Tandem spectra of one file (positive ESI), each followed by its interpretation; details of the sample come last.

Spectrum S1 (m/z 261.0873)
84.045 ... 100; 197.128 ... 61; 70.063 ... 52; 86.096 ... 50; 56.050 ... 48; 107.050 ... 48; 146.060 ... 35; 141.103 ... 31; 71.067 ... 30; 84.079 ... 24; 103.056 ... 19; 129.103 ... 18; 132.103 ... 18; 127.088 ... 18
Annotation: Ion formula probably C13H13N2O4+. Eluted at 269 s.

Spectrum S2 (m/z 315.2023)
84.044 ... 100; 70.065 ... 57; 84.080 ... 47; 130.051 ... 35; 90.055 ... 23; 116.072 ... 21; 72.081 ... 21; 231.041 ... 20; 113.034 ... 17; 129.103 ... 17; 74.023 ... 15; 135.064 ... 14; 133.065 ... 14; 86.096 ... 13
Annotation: Ion formula probably C14H27N4O4+. The call may need more than this one scan. Eluted at 272 s.
Fragment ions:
133.065 = C9H9O+
130.051 = C5H8NO3+
129.103 = C6H13N2O+
90.055 = C3H8NO2+
86.096 = C5H12N+
84.080 = C5H10N+
84.044 = C4H6NO+
74.023 = C2H4NO2+
72.081 = C4H10N+
70.065 = C4H8N+

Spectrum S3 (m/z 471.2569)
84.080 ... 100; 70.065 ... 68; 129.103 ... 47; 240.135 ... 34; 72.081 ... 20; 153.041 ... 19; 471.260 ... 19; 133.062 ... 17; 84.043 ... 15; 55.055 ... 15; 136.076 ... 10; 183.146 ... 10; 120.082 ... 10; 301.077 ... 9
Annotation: Ion formula probably C20H35N6O7+. A better scan would help confirm this. Eluted at 273 s.
Fragment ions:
471.260 = C20H35N6O7+ precursor
301.077 = C10H13N4O7+
240.135 = C11H18N3O3+
153.041 = C5H5N4O2+
136.076 = C8H10NO+
133.062 = C4H9N2O3+
129.103 = C6H13N2O+
120.082 = C8H10N+
84.080 = C5H10N+
72.081 = C4H10N+
70.065 = C4H8N+
55.055 = C4H7+

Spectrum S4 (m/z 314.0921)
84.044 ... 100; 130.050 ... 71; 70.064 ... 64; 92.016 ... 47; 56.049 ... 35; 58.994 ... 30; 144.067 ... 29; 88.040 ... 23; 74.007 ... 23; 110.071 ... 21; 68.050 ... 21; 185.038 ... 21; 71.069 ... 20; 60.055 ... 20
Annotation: Small ions: 130.050 C5H8NO3+, 110.071 C5H8N3+, 88.040 C3H6NO2+, 84.044 C4H6NO+. Eluted at 274 s.

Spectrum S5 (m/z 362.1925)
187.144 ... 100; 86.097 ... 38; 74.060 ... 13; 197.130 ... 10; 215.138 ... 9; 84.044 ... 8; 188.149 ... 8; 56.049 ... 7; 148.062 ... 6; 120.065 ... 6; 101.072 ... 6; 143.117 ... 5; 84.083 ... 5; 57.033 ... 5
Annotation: Tentatively Thr-Ile-Glu, CCC(C)C(NC(=O)C(N)C(C)O)C(=O)NC(CCC(=O)O)C(=O)O or a related isomer (C15H27N3O7, [M+H]+). Eluted at 277 s.
Ranked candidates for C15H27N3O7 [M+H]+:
Thr-Ile-Glu, CCC(C)C(NC(=O)C(N)C(C)O)C(=O)NC(CCC(=O)O)C(=O)O: 0.41
other: 0.59
Fragment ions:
215.138 = C10H19N2O3+
197.130 = C10H17N2O2+
187.144 = C9H19N2O2+
120.065 = C4H10NO3+
101.072 = C4H9N2O+
86.097 = C5H12N+
84.044 = C4H6NO+
74.060 = C3H8NO+
57.033 = C3H5O+
56.049 = C3H6N+

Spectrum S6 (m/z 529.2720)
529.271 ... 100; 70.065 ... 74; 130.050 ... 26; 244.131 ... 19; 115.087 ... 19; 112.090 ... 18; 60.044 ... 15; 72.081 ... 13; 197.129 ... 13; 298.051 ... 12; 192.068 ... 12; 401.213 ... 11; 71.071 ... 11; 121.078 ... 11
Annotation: Small ions: 130.050 C5H8NO3+, 115.087 C5H11N2O+, 72.081 C4H10N+, 70.065 C4H8N+. Eluted at 277 s.

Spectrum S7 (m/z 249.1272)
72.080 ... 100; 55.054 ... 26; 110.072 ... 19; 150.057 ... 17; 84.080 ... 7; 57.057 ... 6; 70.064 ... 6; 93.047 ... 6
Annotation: Tentatively CSCCC(NC(=O)C(N)C(C)C)C(=O)O or a related isomer (C10H20N2O3S, [M+H]+). Likely class: Carboxylic acids and derivatives. A better scan would help confirm this. Eluted at 283 s.
Ranked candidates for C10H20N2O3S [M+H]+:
CSCCC(NC(=O)C(N)C(C)C)C(=O)O: 0.18
other: 0.82
Fragment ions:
84.080 = C5H10N+
72.080 = C4H10N+
55.054 = C4H7+

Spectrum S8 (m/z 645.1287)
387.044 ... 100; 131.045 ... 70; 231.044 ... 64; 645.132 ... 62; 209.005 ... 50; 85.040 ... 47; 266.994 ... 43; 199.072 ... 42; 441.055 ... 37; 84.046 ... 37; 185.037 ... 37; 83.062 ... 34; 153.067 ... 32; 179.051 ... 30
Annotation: Small ions: 85.040 C3H5N2O+. Eluted at 289 s.

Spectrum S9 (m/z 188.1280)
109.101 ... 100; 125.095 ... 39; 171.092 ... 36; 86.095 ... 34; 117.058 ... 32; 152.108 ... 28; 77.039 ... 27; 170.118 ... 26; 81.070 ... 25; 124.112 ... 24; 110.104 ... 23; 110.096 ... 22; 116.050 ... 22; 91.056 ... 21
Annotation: C9H18NO3+; most likely C9H17NO3 as [M+H]+. No structure assigned. Eluted at 294 s.

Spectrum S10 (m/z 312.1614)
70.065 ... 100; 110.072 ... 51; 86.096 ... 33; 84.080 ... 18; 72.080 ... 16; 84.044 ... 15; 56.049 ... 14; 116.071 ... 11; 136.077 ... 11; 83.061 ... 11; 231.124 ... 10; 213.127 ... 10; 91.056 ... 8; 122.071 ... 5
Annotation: Small ions: 116.071 C5H10NO2+, 110.072 C5H8N3+, 86.096 C5H12N+, 84.044 C4H6NO+, 83.061 C4H7N2+, 72.080 C4H10N+, 70.065 C4H8N+. Eluted at 310 s.

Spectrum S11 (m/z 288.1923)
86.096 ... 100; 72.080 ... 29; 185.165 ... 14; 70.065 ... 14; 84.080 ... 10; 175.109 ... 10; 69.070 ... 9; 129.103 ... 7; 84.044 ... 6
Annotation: Tentatively Ile-Val-Gly, CCC(C)C(N)C(=O)NC(C(=O)NCC(=O)O)C(C)C or a related isomer (C13H25N3O4, [M+H]+). Likely class: Polypeptides. Eluted at 310 s.
Ranked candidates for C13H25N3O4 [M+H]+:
Ile-Val-Gly, CCC(C)C(N)C(=O)NC(C(=O)NCC(=O)O)C(C)C: 0.43
Val-Ile-Gly, CCC(C)C(NC(=O)C(N)C(C)C)C(=O)NCC(=O)O: 0.04
other: 0.53
Fragment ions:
185.165 = C10H21N2O+
175.109 = C7H15N2O3+
129.103 = C6H13N2O+
86.096 = C5H12N+
84.080 = C5H10N+
84.044 = C4H6NO+
72.080 = C4H10N+
70.065 = C4H8N+
69.070 = C5H9+

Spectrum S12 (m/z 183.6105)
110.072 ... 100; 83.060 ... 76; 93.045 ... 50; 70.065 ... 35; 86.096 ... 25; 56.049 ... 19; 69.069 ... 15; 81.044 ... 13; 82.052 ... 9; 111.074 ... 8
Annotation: Unknown. Eluted at 315 s.

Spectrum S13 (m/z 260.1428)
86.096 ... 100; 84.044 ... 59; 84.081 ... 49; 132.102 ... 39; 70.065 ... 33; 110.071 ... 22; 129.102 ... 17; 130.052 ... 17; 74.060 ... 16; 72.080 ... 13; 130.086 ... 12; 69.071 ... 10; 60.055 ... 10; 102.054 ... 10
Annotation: Ion formula probably C11H22N3O2S+. A better scan would help confirm this. Eluted at 318 s.
Fragment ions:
132.102 = C6H14NO2+
130.086 = C6H12NO2+
130.052 = C8H6N2+•
129.102 = C6H13N2O+
110.071 = C5H8N3+
102.054 = C4H8NO2+
86.096 = C5H12N+
84.081 = C5H10N+
84.044 = C4H6NO+
74.060 = C3H8NO+
72.080 = C4H10N+
70.065 = C4H8N+
69.071 = C5H9+

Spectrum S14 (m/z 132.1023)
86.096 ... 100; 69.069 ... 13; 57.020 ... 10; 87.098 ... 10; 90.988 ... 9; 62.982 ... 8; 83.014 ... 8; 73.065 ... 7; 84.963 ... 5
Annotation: C6H14NO2+; most likely C6H13NO2 as [M+H]+. No structure assigned. Likely class: Carboxylic acids and derivatives. A better scan would help confirm this. Eluted at 324 s.
Ranked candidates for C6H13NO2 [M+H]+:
Leucine, CC(C)CC(N)C(=O)O: 0.47
Isoleucine, CCC(C)C(N)C(=O)O: 0.07
other: 0.46
Fragment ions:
86.096 = C5H12N+ (CH2O2 lost)
73.065 = C4H9O+ (C2H5NO lost)
69.069 = C5H9+ (CH5NO2 lost)

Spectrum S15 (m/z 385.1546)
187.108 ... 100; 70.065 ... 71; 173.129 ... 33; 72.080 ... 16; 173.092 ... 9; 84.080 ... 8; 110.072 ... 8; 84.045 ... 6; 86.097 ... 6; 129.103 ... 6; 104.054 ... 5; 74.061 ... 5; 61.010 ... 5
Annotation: Small ions: 173.129 C8H17N2O2+, 173.092 C7H13N2O3+, 129.103 C6H13N2O+, 110.072 C5H8N3+, 86.097 C5H12N+, 84.045 C4H6NO+, 74.061 C3H8NO+, 72.080 C4H10N+. Eluted at 333 s.

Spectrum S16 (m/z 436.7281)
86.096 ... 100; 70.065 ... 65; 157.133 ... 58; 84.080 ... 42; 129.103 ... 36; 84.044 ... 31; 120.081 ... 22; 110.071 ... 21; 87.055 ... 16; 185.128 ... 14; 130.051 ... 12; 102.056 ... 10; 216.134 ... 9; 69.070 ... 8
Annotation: Small ions: 130.051 C5H8NO3+, 129.103 C6H13N2O+, 120.081 C8H10N+, 110.071 C5H8N3+, 86.096 C5H12N+, 84.044 C4H6NO+, 70.065 C4H8N+, 69.070 C5H9+. Eluted at 340 s.

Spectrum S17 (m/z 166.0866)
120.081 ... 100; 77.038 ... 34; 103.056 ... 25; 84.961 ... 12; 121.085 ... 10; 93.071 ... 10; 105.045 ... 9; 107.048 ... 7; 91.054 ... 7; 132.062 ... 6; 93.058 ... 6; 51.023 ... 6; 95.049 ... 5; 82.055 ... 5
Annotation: Likely Phenylalanine, NC(Cc1ccccc1)C(=O)O (C9H11NO2, [M+H]+). A better scan would help confirm this. Eluted at 352 s.
Ranked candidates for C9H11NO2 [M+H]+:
Phenylalanine, NC(Cc1ccccc1)C(=O)O: 0.75
2-amino-2-cyclohepta-2,4,6-trien-1-ylacetic acid, NC(C(=O)O)C1C=CC=CC=C1: 0.06
other: 0.19
Fragment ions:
120.081 = C8H10N+ phenylalanine immonium
95.049 = C6H7O+ (C3H5NO lost)
93.071 = C7H9+ (C2H3NO2 lost)
91.054 = C7H7+ benzyl/tropylium
77.038 = C6H5+ phenyl
51.023 = C4H3+

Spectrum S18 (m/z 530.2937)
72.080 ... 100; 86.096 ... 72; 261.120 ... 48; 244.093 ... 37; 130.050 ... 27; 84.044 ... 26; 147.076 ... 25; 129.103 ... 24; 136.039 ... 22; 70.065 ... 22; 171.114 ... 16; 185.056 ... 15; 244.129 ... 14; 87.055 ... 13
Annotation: Tentatively CCC(C)C(N)C(=O)NCC(=O)NC(C(=O)NC(CC(N)=O)C(=O)NC(CCC(N)=O)C(=O)O)C(C)C or a related isomer (C22H39N7O8, [M+H]+). Likely class: Polypeptides. Eluted at 377 s.
Ranked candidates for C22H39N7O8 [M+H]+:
CCC(C)C(N)C(=O)NCC(=O)NC(C(=O)NC(CC(N)=O)C(=O)NC(CCC(N)=O)C(=O)O)C(C)C: 0.31
other: 0.69
Fragment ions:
261.120 = C9H17N4O5+
244.129 = C10H18N3O4+
244.093 = C9H14N3O5+
185.056 = C7H9N2O4+
171.114 = C8H15N2O2+
147.076 = C5H11N2O3+
136.039 = C7H6NO2+
130.050 = C5H8NO3+
129.103 = C6H13N2O+
87.055 = C3H7N2O+
86.096 = C5H12N+
84.044 = C4H6NO+
72.080 = C4H10N+
70.065 = C4H8N+

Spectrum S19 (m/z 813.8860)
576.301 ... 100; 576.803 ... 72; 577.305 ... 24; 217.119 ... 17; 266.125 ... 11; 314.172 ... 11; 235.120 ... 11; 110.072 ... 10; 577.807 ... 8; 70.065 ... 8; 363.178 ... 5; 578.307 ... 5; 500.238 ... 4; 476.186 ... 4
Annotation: Small ions: 110.072 C5H8N3+, 70.065 C4H8N+. Eluted at 386 s.

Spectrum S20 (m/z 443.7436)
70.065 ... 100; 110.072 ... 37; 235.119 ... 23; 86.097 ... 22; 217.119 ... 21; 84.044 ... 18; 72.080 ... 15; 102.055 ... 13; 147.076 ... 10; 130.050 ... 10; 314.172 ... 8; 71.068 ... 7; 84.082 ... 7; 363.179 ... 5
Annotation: Small ions: 147.076 C5H11N2O3+, 130.050 C5H8NO3+, 110.072 C5H8N3+, 102.055 C4H8NO2+, 86.097 C5H12N+, 84.044 C4H6NO+, 72.080 C4H10N+, 70.065 C4H8N+. Eluted at 403 s.

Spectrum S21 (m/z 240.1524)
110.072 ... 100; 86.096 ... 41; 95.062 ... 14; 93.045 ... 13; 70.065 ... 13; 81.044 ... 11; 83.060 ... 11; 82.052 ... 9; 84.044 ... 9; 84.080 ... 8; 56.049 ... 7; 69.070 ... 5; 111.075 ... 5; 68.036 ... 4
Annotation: Small ions: 93.045 C5H5N2+, 86.096 C5H12N+, 84.080 C5H10N+, 83.060 C4H7N2+, 70.065 C4H8N+, 69.070 C5H9+, 56.049 C3H6N+. Eluted at 404 s.

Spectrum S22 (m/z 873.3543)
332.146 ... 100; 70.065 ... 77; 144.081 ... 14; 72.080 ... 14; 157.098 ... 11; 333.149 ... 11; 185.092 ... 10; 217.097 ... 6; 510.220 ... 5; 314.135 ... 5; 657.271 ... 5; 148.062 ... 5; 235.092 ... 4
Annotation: Small ions: 157.098 C7H13N2O2+, 144.081 C10H10N+, 72.080 C4H10N+, 70.065 C4H8N+. Eluted at 412 s.

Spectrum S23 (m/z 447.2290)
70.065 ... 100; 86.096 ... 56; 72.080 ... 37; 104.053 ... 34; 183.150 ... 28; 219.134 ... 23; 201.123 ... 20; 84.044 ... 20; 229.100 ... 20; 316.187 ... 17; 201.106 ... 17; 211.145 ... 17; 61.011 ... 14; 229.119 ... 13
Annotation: C19H35N4O6S+; most likely C19H34N4O6S as [M+H]+. No structure assigned. Eluted at 413 s.
Fragment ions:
316.187 = C14H26N3O5+
229.119 = C10H17N2O4+
229.100 = C10H17N2O2S+
219.134 = C9H19N2O4+
211.145 = C11H19N2O2+
201.123 = C9H17N2O3+
201.106 = C9H17N2OS+
183.150 = C10H19N2O+
104.053 = C4H10NS+
86.096 = C5H12N+
84.044 = C4H6NO+
72.080 = C4H10N+
70.065 = C4H8N+
61.011 = C2H5S+

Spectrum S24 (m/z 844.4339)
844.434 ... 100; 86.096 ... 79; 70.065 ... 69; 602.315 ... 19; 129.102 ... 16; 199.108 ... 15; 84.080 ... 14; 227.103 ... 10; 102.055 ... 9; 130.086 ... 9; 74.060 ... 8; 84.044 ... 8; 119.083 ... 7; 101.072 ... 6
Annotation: Small ions: 130.086 C6H12NO2+, 129.102 C6H13N2O+, 102.055 C4H8NO2+, 86.096 C5H12N+, 84.044 C4H6NO+, 74.060 C3H8NO+, 70.065 C4H8N+. Eluted at 413 s.

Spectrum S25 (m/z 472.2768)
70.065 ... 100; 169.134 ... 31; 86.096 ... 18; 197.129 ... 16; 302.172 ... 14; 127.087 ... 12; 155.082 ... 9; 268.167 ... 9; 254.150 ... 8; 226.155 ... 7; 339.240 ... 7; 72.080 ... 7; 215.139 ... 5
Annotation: C21H38N5O7+; most likely C21H37N5O7 as [M+H]+. No structure assigned. Likely class: Polypeptides. A better scan would help confirm this. Eluted at 421 s.
Fragment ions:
339.240 = C17H31N4O3+
302.172 = C13H24N3O5+
268.167 = C13H22N3O3+
254.150 = C12H20N3O3+
226.155 = C11H20N3O2+
215.139 = C10H19N2O3+
197.129 = C10H17N2O2+
169.134 = C9H17N2O+
155.082 = C7H11N2O2+
127.087 = C6H11N2O+
86.096 = C5H12N+
72.080 = C4H10N+
70.065 = C4H8N+

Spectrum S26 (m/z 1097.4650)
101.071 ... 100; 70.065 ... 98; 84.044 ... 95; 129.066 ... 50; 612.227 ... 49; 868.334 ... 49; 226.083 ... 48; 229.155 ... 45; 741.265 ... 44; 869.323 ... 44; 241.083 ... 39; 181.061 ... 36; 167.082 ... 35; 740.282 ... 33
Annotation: Small ions: 167.082 C8H11N2O2+, 129.066 C5H9N2O2+, 101.071 C4H9N2O+, 84.044 C4H6NO+, 70.065 C4H8N+. Eluted at 441 s.

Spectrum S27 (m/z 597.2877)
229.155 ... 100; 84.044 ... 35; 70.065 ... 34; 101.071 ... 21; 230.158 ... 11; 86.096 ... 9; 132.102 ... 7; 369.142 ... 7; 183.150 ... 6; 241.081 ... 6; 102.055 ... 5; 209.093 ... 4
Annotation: C26H41N6O10+; most likely C26H40N6O10 as [M+H]+. No structure assigned. Eluted at 450 s.
Fragment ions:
369.142 = C15H21N4O7+
241.081 = C10H13N2O5+
229.155 = C11H21N2O3+
209.093 = C10H13N2O3+
183.150 = C10H19N2O+
132.102 = C6H14NO2+
102.055 = C4H8NO2+
101.071 = C4H9N2O+
86.096 = C5H12N+
84.044 = C4H6NO+
70.065 = C4H8N+

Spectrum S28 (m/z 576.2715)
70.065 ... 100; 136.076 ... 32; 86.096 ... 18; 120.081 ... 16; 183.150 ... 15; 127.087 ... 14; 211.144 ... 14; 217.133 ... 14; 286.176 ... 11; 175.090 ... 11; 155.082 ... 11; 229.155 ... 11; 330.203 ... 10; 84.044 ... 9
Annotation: Small ions: 155.082 C7H11N2O2+, 136.076 C8H10NO+, 127.087 C6H11N2O+, 120.081 C8H10N+, 86.096 C5H12N+, 84.044 C4H6NO+, 70.065 C4H8N+. Eluted at 450 s.

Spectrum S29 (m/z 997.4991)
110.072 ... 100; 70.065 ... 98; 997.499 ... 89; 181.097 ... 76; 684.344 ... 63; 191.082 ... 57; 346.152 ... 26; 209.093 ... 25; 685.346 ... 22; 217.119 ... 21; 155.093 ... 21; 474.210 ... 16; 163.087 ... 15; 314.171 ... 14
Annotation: Small ions: 155.093 C6H11N4O+, 70.065 C4H8N+. Eluted at 455 s.

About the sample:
Species: Pseudomonas aeruginosa
Acquired on: timsTOF Pro
Preparation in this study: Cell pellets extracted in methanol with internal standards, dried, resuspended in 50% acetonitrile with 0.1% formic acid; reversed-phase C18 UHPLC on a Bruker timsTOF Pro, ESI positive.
Extract: methanol
Time: grown to OD600 about 2
Strain: isolate ESP027
Material: bacterial cell pellet
Medium: LB medium
Method: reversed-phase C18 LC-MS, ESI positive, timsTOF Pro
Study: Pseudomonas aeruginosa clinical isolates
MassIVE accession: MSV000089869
